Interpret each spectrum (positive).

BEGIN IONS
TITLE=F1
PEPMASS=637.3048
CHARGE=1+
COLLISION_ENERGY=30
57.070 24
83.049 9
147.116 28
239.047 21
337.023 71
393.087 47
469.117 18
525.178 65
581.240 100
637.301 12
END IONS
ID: [M+H]+ of C33H50O8P2; best candidate, uncertain: CC(C)(C)c1ccc(OP2(=O)OCC3(CO2)COP(=O)(Oc2ccc(C(C)(C)C)cc2C(C)(C)C)OC3)c(C(C)(C)C)c1. Elutes at 8.0 min.
Ranked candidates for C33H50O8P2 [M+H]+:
  CC(C)(C)c1ccc(OP2(=O)OCC3(CO2)COP(=O)(Oc2ccc(C(C)(C)C)cc2C(C)(C)C)OC3)c(C(C)(C)C)c1 0.65
  none of these 0.35
Assigned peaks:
  57.070: C4H9+
  83.049: C5H7O+
  147.116: C11H15+
  239.047: C11H12O4P+
  337.023: C11H15O8P2+
  469.117: C21H27O8P2+ loss of C12H24
  525.178: C25H35O8P2+ loss of C8H16
  581.240: C29H43O8P2+ loss of C4H8
  637.301: C33H51O8P2+ (precursor)

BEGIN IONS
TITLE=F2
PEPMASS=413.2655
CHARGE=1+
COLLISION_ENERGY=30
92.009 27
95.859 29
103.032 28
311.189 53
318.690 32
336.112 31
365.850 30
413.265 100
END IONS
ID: Best ion formula, uncertain: C24H38NaO4+. A better scan would help confirm this. Some main peaks are unassigned, so the spectrum may be mixed. Elutes at 8.0 min.

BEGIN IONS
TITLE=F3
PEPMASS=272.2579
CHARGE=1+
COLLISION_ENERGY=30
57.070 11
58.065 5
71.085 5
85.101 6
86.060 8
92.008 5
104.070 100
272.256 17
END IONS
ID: [M+H]+ of C16H33NO2; probably 2-(Dodecyldimethylammonio)acetate, CCCCCCCCCCCC[N+](C)(C)CC(=O)[O-] or a near isomer. Elutes at 8.0 min.
Ranked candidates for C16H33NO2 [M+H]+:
  2-(Dodecyldimethylammonio)acetate, CCCCCCCCCCCC[N+](C)(C)CC(=O)[O-] 0.80
  none of these 0.20
Assigned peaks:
  57.070: C4H9+
  58.065: C3H8N+
  71.085: C5H11+
  85.101: C6H13+ loss of C10H21NO2
  86.060: C4H8NO+ loss of C12H26O
  104.070: C4H10NO2+ loss of C12H24
  272.256: C16H34NO2+ (precursor)

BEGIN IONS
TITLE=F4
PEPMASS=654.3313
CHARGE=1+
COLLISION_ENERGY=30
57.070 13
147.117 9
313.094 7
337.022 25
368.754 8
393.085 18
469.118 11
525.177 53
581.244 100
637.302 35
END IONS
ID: Best ion formula, uncertain: C33H54NO8P2+. Likely class: Organic phosphoric acids and derivatives. Elutes at 8.0 min.
Assigned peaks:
  57.070: C4H9+
  147.117: C11H15+
  337.022: C11H15O8P2+
  393.085: C15H23O8P2+
  469.118: C21H27O8P2+ loss of C12H27N
  525.177: C25H35O8P2+ loss of C8H19N
  637.302: C33H51O8P2+ loss of NH3

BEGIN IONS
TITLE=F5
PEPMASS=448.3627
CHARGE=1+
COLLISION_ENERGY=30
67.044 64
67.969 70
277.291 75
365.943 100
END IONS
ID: Best ion formula, uncertain: C24H50NO6+. Some main peaks are unassigned, so the spectrum may be mixed. Elutes at 8.1 min.

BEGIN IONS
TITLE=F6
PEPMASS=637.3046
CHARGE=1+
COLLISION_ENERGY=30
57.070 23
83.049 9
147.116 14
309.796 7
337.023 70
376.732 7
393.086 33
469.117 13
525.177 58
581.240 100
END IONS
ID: [M+H]+ of C33H50O8P2; best candidate, uncertain: CC(C)(C)c1ccc(OP2(=O)OCC3(CO2)COP(=O)(Oc2ccc(C(C)(C)C)cc2C(C)(C)C)OC3)c(C(C)(C)C)c1. Elutes at 8.1 min.
Ranked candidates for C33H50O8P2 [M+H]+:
  CC(C)(C)c1ccc(OP2(=O)OCC3(CO2)COP(=O)(Oc2ccc(C(C)(C)C)cc2C(C)(C)C)OC3)c(C(C)(C)C)c1 0.65
  none of these 0.35
Assigned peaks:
  57.070: C4H9+
  83.049: C5H7O+
  147.116: C11H15+
  337.023: C11H15O8P2+
  393.086: C15H23O8P2+
  469.117: C21H27O8P2+ loss of C12H24
  525.177: C25H35O8P2+ loss of C8H16
  581.240: C29H43O8P2+ loss of C4H8

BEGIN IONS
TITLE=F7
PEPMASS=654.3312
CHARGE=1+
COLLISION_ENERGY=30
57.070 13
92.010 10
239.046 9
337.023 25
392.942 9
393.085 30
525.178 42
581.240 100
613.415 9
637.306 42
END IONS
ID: [M+NH4]+ of C33H50O8P2; best candidate, uncertain: CC(C)(C)c1ccc(OP2(=O)OCC3(CO2)COP(=O)(Oc2ccc(C(C)(C)C)cc2C(C)(C)C)OC3)c(C(C)(C)C)c1. Elutes at 8.1 min.
Ranked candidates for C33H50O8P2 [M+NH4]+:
  CC(C)(C)c1ccc(OP2(=O)OCC3(CO2)COP(=O)(Oc2ccc(C(C)(C)C)cc2C(C)(C)C)OC3)c(C(C)(C)C)c1 0.63
  none of these 0.37
Assigned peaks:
  57.070: C4H9+
  239.046: C11H12O4P+
  337.023: C11H15O8P2+
  393.085: C15H23O8P2+
  525.178: C25H35O8P2+ loss of C8H19N
  581.240: C29H43O8P2+ loss of C4H11N
  637.306: C33H51O8P2+ loss of NH3

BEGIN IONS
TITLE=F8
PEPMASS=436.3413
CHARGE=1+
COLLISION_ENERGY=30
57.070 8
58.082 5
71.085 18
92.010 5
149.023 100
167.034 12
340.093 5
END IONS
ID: Ion C26H46NO4+, likely [M+NH4]+ of C26H42O4; structure open. Elutes at 8.2 min.
Ranked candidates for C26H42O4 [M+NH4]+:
  Dinonyl phthalate, CCCCCCCCCOC(=O)c1ccccc1C(=O)OCCCCCCCCC 0.11
  Octyl decyl phthalate, CCCCCCCCCCOC(=O)c1ccccc1C(=O)OCCCCCCCC 0.05
  1-O-heptyl 2-O-undecyl benzene-1,2-dicarboxylate, CCCCCCCCCCCOC(=O)c1ccccc1C(=O)OCCCCCCC 0.04
  bis(2-ethylheptyl) benzene-1,2-dicarboxylate, CCCCCC(CC)COC(=O)c1ccccc1C(=O)OCC(CC)CCCCC 0.03
  none of these 0.77
Assigned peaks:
  57.070: C4H9+
  71.085: C5H11+
  149.023: C8H5O3+
  167.034: C8H7O4+

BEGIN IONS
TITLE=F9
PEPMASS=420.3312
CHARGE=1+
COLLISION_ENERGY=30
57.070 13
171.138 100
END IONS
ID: [M+NH4]+ of C22H42O6, probably Triethylene glycol bis(2-ethylhexanoate), CCCCC(CC)C(=O)OCCOCCOCCOC(=O)C(CC)CCCC. Elutes at 8.2 min.
Ranked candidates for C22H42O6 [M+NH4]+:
  Triethylene glycol bis(2-ethylhexanoate), CCCCC(CC)C(=O)OCCOCCOCCOC(=O)C(CC)CCCC 0.77
  none of these 0.23
Assigned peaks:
  57.070: C4H9+
  171.138: C10H19O2+

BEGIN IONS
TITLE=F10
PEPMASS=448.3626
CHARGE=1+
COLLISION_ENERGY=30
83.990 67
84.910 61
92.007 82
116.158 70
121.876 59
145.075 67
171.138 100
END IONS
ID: Best ion formula, uncertain: C24H50NO6+. A better scan would help confirm this. Some main peaks are unassigned, so the spectrum may be mixed. Elutes at 8.2 min.

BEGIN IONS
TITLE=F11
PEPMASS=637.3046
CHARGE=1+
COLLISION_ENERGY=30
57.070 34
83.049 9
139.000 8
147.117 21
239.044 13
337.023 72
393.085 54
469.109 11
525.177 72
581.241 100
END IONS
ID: [M+H]+ of C33H50O8P2; best candidate, uncertain: CC(C)(C)c1ccc(OP2(=O)OCC3(CO2)COP(=O)(Oc2ccc(C(C)(C)C)cc2C(C)(C)C)OC3)c(C(C)(C)C)c1. Likely class: Organic phosphoric acids and derivatives. Elutes at 8.2 min.
Ranked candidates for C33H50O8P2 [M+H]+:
  CC(C)(C)c1ccc(OP2(=O)OCC3(CO2)COP(=O)(Oc2ccc(C(C)(C)C)cc2C(C)(C)C)OC3)c(C(C)(C)C)c1 0.65
  none of these 0.35
Assigned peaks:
  57.070: C4H9+
  83.049: C5H7O+
  147.117: C11H15+
  239.044: C4H17O7P2+
  337.023: C11H15O8P2+
  393.085: C15H23O8P2+
  525.177: C25H35O8P2+ loss of C8H16
  581.241: C29H43O8P2+ loss of C4H8

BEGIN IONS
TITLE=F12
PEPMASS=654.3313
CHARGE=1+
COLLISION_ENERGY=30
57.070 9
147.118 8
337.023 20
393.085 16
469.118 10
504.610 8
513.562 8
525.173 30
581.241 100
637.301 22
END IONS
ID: [M+NH4]+ of C33H50O8P2; best candidate, uncertain: CC(C)(C)c1ccc(OP2(=O)OCC3(CO2)COP(=O)(Oc2ccc(C(C)(C)C)cc2C(C)(C)C)OC3)c(C(C)(C)C)c1. Elutes at 8.2 min.
Ranked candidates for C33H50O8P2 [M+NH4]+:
  CC(C)(C)c1ccc(OP2(=O)OCC3(CO2)COP(=O)(Oc2ccc(C(C)(C)C)cc2C(C)(C)C)OC3)c(C(C)(C)C)c1 0.63
  none of these 0.37
Assigned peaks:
  57.070: C4H9+
  337.023: C11H15O8P2+
  393.085: C15H23O8P2+
  469.118: C21H27O8P2+ loss of C12H27N
  581.241: C29H43O8P2+ loss of C4H11N

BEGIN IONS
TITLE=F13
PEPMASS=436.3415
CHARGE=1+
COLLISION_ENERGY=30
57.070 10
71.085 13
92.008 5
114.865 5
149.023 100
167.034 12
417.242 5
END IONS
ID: Ion C26H46NO4+, likely [M+NH4]+ of C26H42O4; structure open. Elutes at 8.3 min.
Ranked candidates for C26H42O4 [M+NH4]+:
  Dinonyl phthalate, CCCCCCCCCOC(=O)c1ccccc1C(=O)OCCCCCCCCC 0.11
  Octyl decyl phthalate, CCCCCCCCCCOC(=O)c1ccccc1C(=O)OCCCCCCCC 0.05
  1-O-heptyl 2-O-undecyl benzene-1,2-dicarboxylate, CCCCCCCCCCCOC(=O)c1ccccc1C(=O)OCCCCCCC 0.04
  bis(2-ethylheptyl) benzene-1,2-dicarboxylate, CCCCCC(CC)COC(=O)c1ccccc1C(=O)OCC(CC)CCCCC 0.03
  none of these 0.77
Assigned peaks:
  57.070: C4H9+
  71.085: C5H11+
  149.023: C8H5O3+
  167.034: C8H7O4+

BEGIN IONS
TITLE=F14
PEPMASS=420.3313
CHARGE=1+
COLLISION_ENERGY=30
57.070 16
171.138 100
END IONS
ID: [M+NH4]+ of C22H42O6, probably Triethylene glycol bis(2-ethylhexanoate), CCCCC(CC)C(=O)OCCOCCOCCOC(=O)C(CC)CCCC. Elutes at 8.3 min.
Ranked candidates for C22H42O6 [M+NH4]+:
  Triethylene glycol bis(2-ethylhexanoate), CCCCC(CC)C(=O)OCCOCCOCCOC(=O)C(CC)CCCC 0.86
  none of these 0.14
Assigned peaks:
  57.070: C4H9+
  171.138: C10H19O2+

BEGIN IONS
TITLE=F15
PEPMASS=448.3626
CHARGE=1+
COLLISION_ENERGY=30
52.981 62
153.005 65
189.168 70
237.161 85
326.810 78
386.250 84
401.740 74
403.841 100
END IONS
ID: Best ion formula, uncertain: C24H50NO6+. A better scan would help confirm this. Some main peaks are unassigned, so the spectrum may be mixed. Elutes at 8.3 min.

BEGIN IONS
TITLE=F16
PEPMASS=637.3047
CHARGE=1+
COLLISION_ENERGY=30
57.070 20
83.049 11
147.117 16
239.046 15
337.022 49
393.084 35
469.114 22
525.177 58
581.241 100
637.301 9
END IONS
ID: [M+H]+ of C33H50O8P2; best candidate, uncertain: CC(C)(C)c1ccc(OP2(=O)OCC3(CO2)COP(=O)(Oc2ccc(C(C)(C)C)cc2C(C)(C)C)OC3)c(C(C)(C)C)c1. Elutes at 8.3 min.
Ranked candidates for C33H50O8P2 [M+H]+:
  CC(C)(C)c1ccc(OP2(=O)OCC3(CO2)COP(=O)(Oc2ccc(C(C)(C)C)cc2C(C)(C)C)OC3)c(C(C)(C)C)c1 0.65
  none of these 0.35
Assigned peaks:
  57.070: C4H9+
  83.049: C5H7O+
  147.117: C11H15+
  239.046: C11H12O4P+
  337.022: C11H15O8P2+
  525.177: C25H35O8P2+ loss of C8H16
  581.241: C29H43O8P2+ loss of C4H8
  637.301: C33H51O8P2+ (precursor)

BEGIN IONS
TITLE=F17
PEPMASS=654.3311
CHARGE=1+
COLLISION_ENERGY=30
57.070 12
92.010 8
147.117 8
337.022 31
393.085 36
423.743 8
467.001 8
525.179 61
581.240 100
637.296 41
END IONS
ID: [M+NH4]+ of C33H50O8P2; best candidate, uncertain: CC(C)(C)c1ccc(OP2(=O)OCC3(CO2)COP(=O)(Oc2ccc(C(C)(C)C)cc2C(C)(C)C)OC3)c(C(C)(C)C)c1. Elutes at 8.3 min.
Ranked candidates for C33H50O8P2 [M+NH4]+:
  CC(C)(C)c1ccc(OP2(=O)OCC3(CO2)COP(=O)(Oc2ccc(C(C)(C)C)cc2C(C)(C)C)OC3)c(C(C)(C)C)c1 0.64
  none of these 0.36
Assigned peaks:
  57.070: C4H9+
  147.117: C11H15+
  337.022: C11H15O8P2+
  393.085: C15H23O8P2+
  525.179: C25H35O8P2+ loss of C8H19N
  581.240: C29H43O8P2+ loss of C4H11N

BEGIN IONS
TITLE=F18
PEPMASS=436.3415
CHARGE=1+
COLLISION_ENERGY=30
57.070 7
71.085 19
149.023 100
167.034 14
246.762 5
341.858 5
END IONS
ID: Ion C26H46NO4+, likely [M+NH4]+ of C26H42O4; structure open. Likely class: Benzene and substituted derivatives. Elutes at 8.4 min.
Ranked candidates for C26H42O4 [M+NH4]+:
  Dinonyl phthalate, CCCCCCCCCOC(=O)c1ccccc1C(=O)OCCCCCCCCC 0.11
  Octyl decyl phthalate, CCCCCCCCCCOC(=O)c1ccccc1C(=O)OCCCCCCCC 0.05
  1-O-heptyl 2-O-undecyl benzene-1,2-dicarboxylate, CCCCCCCCCCCOC(=O)c1ccccc1C(=O)OCCCCCCC 0.04
  bis(2-ethylheptyl) benzene-1,2-dicarboxylate, CCCCCC(CC)COC(=O)c1ccccc1C(=O)OCC(CC)CCCCC 0.03
  none of these 0.77
Assigned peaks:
  57.070: C4H9+
  71.085: C5H11+
  149.023: C8H5O3+
  167.034: C8H7O4+

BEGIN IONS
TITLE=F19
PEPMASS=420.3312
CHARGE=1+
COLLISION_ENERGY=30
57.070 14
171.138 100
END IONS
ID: [M+NH4]+ of C22H42O6, probably Triethylene glycol bis(2-ethylhexanoate), CCCCC(CC)C(=O)OCCOCCOCCOC(=O)C(CC)CCCC. Elutes at 8.4 min.
Ranked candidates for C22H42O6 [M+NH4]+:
  Triethylene glycol bis(2-ethylhexanoate), CCCCC(CC)C(=O)OCCOCCOCCOC(=O)C(CC)CCCC 0.77
  none of these 0.23
Assigned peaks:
  57.070: C4H9+
  171.138: C10H19O2+

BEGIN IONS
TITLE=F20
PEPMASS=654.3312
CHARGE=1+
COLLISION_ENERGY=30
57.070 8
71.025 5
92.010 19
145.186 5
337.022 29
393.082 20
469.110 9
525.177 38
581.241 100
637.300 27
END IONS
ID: [M+NH4]+ of C33H50O8P2; a weak lead is CC(C)(C)c1ccc(OP2(=O)OCC3(CO2)COP(=O)(Oc2ccc(C(C)(C)C)cc2C(C)(C)C)OC3)c(C(C)(C)C)c1 or something close to it. Elutes at 8.4 min.
Ranked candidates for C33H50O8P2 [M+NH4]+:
  CC(C)(C)c1ccc(OP2(=O)OCC3(CO2)COP(=O)(Oc2ccc(C(C)(C)C)cc2C(C)(C)C)OC3)c(C(C)(C)C)c1 0.48
  none of these 0.52
Assigned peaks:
  57.070: C4H9+
  337.022: C11H15O8P2+
  525.177: C25H35O8P2+ loss of C8H19N
  581.241: C29H43O8P2+ loss of C4H11N

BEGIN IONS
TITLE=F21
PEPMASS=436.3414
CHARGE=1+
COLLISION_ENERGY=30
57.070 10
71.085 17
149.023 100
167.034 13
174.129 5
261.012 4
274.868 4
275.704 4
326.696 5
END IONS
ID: Ion C26H46NO4+, likely [M+NH4]+ of C26H42O4; structure open. Elutes at 8.5 min.
Ranked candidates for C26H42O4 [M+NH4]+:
  Dinonyl phthalate, CCCCCCCCCOC(=O)c1ccccc1C(=O)OCCCCCCCCC 0.11
  Octyl decyl phthalate, CCCCCCCCCCOC(=O)c1ccccc1C(=O)OCCCCCCCC 0.05
  1-O-heptyl 2-O-undecyl benzene-1,2-dicarboxylate, CCCCCCCCCCCOC(=O)c1ccccc1C(=O)OCCCCCCC 0.04
  bis(2-ethylheptyl) benzene-1,2-dicarboxylate, CCCCCC(CC)COC(=O)c1ccccc1C(=O)OCC(CC)CCCCC 0.03
  none of these 0.77
Assigned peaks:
  57.070: C4H9+
  71.085: C5H11+
  149.023: C8H5O3+
  167.034: C8H7O4+

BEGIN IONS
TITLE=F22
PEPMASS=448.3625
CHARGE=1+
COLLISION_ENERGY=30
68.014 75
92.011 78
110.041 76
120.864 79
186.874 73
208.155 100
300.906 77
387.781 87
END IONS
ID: Best ion formula, uncertain: C24H50NO6+. A better scan would help confirm this. Some main peaks are unassigned, so the spectrum may be mixed. Elutes at 8.5 min.

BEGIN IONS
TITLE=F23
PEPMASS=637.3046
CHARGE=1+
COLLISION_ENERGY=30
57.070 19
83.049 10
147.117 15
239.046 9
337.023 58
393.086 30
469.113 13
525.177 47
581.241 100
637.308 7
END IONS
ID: [M+H]+ of C33H50O8P2; best candidate, uncertain: CC(C)(C)c1ccc(OP2(=O)OCC3(CO2)COP(=O)(Oc2ccc(C(C)(C)C)cc2C(C)(C)C)OC3)c(C(C)(C)C)c1. Elutes at 8.5 min.
Ranked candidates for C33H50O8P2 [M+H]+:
  CC(C)(C)c1ccc(OP2(=O)OCC3(CO2)COP(=O)(Oc2ccc(C(C)(C)C)cc2C(C)(C)C)OC3)c(C(C)(C)C)c1 0.65
  none of these 0.35
Assigned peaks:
  57.070: C4H9+
  83.049: C5H7O+
  147.117: C11H15+
  239.046: C11H12O4P+
  337.023: C11H15O8P2+
  393.086: C15H23O8P2+
  525.177: C25H35O8P2+ loss of C8H16
  581.241: C29H43O8P2+ loss of C4H8
  637.308: C33H51O8P2+ (precursor)

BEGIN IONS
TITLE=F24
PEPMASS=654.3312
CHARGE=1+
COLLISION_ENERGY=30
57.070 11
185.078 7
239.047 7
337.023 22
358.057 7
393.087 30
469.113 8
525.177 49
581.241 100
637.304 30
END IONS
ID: Best ion formula, uncertain: C33H54NO8P2+. Elutes at 8.5 min.
Assigned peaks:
  57.070: C4H9+
  337.023: C11H15O8P2+
  393.087: C18H21NO5P2+•
  525.177: C25H35O8P2+ loss of C8H19N
  581.241: C29H43O8P2+ loss of C4H11N
  637.304: C33H51O8P2+ loss of NH3

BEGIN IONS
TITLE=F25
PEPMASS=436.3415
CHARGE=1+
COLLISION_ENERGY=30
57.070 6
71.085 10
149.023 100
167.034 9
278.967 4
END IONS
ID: Ion C26H46NO4+, likely [M+NH4]+ of C26H42O4; structure open. Elutes at 8.6 min.
Ranked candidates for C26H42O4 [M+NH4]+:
  Dinonyl phthalate, CCCCCCCCCOC(=O)c1ccccc1C(=O)OCCCCCCCCC 0.11
  Octyl decyl phthalate, CCCCCCCCCCOC(=O)c1ccccc1C(=O)OCCCCCCCC 0.05
  1-O-heptyl 2-O-undecyl benzene-1,2-dicarboxylate, CCCCCCCCCCCOC(=O)c1ccccc1C(=O)OCCCCCCC 0.04
  bis(2-ethylheptyl) benzene-1,2-dicarboxylate, CCCCCC(CC)COC(=O)c1ccccc1C(=O)OCC(CC)CCCCC 0.03
  none of these 0.77
Assigned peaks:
  57.070: C4H9+
  71.085: C5H11+
  149.023: C8H5O3+
  167.034: C8H7O4+

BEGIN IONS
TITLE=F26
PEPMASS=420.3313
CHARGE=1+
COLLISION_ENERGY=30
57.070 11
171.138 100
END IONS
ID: [M+NH4]+ of C22H42O6, probably Triethylene glycol bis(2-ethylhexanoate), CCCCC(CC)C(=O)OCCOCCOCCOC(=O)C(CC)CCCC. Elutes at 8.6 min.
Ranked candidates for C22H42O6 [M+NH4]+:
  Triethylene glycol bis(2-ethylhexanoate), CCCCC(CC)C(=O)OCCOCCOCCOC(=O)C(CC)CCCC 0.77
  none of these 0.23
Assigned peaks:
  57.070: C4H9+
  171.138: C10H19O2+

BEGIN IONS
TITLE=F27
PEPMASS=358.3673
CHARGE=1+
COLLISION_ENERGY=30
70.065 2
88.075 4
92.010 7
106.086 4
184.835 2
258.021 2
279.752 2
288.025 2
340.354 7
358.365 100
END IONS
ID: Composition C22H48NO2+; not identified further. A better scan would help confirm this. Elutes at 8.6 min.

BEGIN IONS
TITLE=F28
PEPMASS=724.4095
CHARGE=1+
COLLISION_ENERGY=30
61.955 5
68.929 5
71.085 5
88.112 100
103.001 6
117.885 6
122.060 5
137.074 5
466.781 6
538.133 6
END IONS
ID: By mass alone: 122.060 C7H8NO+, 88.112 C5H14N+, 71.085 C5H11+. Tentative formulas, best first: C47H54N3O4+ (55% of fragment height). Elutes at 8.6 min.

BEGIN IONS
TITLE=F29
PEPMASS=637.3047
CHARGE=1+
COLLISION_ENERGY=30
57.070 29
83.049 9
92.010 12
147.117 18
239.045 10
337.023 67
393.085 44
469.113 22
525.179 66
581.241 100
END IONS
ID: [M+H]+ of C33H50O8P2; best candidate, uncertain: CC(C)(C)c1ccc(OP2(=O)OCC3(CO2)COP(=O)(Oc2ccc(C(C)(C)C)cc2C(C)(C)C)OC3)c(C(C)(C)C)c1. Elutes at 8.6 min.
Ranked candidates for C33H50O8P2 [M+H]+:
  CC(C)(C)c1ccc(OP2(=O)OCC3(CO2)COP(=O)(Oc2ccc(C(C)(C)C)cc2C(C)(C)C)OC3)c(C(C)(C)C)c1 0.65
  none of these 0.35
Assigned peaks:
  57.070: C4H9+
  83.049: C5H7O+
  147.117: C11H15+
  239.045: C4H17O7P2+
  337.023: C11H15O8P2+
  393.085: C15H23O8P2+
  525.179: C25H35O8P2+ loss of C8H16
  581.241: C29H43O8P2+ loss of C4H8

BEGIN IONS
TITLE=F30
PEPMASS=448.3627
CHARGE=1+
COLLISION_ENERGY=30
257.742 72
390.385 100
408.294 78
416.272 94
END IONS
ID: Best ion formula, uncertain: C24H50NO6+. Some main peaks are unassigned, so the spectrum may be mixed. Elutes at 8.6 min.

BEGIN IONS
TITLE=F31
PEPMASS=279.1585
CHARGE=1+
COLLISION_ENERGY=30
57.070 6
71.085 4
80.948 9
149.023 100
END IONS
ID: [M+H]+ of C16H22O4; best candidate, uncertain: MEHP, CCCCC(CC)COC(=O)c1ccccc1C(=O)O. Elutes at 8.6 min.
Ranked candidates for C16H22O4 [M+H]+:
  MEHP, CCCCC(CC)COC(=O)c1ccccc1C(=O)O 0.65
  Octyl hydrogen phthalate, CCCCCCCCOC(=O)c1ccccc1C(=O)O 0.04
  none of these 0.31
Assigned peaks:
  57.070: C4H9+
  71.085: C5H11+
  149.023: C8H5O3+ loss of C8H18O

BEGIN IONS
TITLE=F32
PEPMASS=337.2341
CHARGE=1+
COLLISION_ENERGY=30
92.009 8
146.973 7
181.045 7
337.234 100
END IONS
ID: Composition C18H34NaO4+; not identified further. This ion alone may not settle the call. Elutes at 8.7 min.

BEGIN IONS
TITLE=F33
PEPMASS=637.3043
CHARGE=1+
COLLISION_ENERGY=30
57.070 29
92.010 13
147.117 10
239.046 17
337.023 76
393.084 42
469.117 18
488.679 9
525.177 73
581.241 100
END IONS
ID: [M+H]+ of C33H50O8P2; best candidate, uncertain: CC(C)(C)c1ccc(OP2(=O)OCC3(CO2)COP(=O)(Oc2ccc(C(C)(C)C)cc2C(C)(C)C)OC3)c(C(C)(C)C)c1. Elutes at 8.7 min.
Ranked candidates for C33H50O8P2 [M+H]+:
  CC(C)(C)c1ccc(OP2(=O)OCC3(CO2)COP(=O)(Oc2ccc(C(C)(C)C)cc2C(C)(C)C)OC3)c(C(C)(C)C)c1 0.65
  none of these 0.35
Assigned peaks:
  57.070: C4H9+
  147.117: C11H15+
  239.046: C11H12O4P+
  337.023: C11H15O8P2+
  469.117: C21H27O8P2+ loss of C12H24
  525.177: C25H35O8P2+ loss of C8H16
  581.241: C29H43O8P2+ loss of C4H8

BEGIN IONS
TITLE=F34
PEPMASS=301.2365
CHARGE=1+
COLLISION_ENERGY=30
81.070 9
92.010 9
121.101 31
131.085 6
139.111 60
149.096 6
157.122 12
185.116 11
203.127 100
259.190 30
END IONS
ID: Ion C17H33O4+, likely [M+H]+ of C17H32O4; structure open. Likely class: Fatty Acyls. Elutes at 8.7 min.
Ranked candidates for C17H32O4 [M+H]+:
  10-O-butyl 1-O-propyl decanedioate, CCCCOC(=O)CCCCCCCCC(=O)OCCC 0.23
  10-O-(2-methylpropyl) 1-O-propyl decanedioate, CCCOC(=O)CCCCCCCCC(=O)OCC(C)C 0.03
  none of these 0.74
Assigned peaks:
  81.070: C6H9+
  121.101: C9H13+ loss of C8H20O4
  131.085: C10H11+ loss of C7H22O4
  139.111: C9H15O+ loss of C8H18O3
  149.096: C10H13O+ loss of C7H20O3
  157.122: C9H17O2+ loss of C8H16O2
  185.116: C10H17O3+ loss of C7H16O
  203.127: C10H19O4+ loss of C7H14
  259.190: C14H27O4+ loss of C3H6

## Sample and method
Organism or sample type: Mus musculus
MS platform: Thermo Q Exactive Orbitrap
Treatment: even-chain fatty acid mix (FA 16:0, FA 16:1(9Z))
Time: 96 h
Strain: 3T3-L1
Genotype: wild type
Material: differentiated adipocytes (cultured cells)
Dose: 100 uM
Dataset: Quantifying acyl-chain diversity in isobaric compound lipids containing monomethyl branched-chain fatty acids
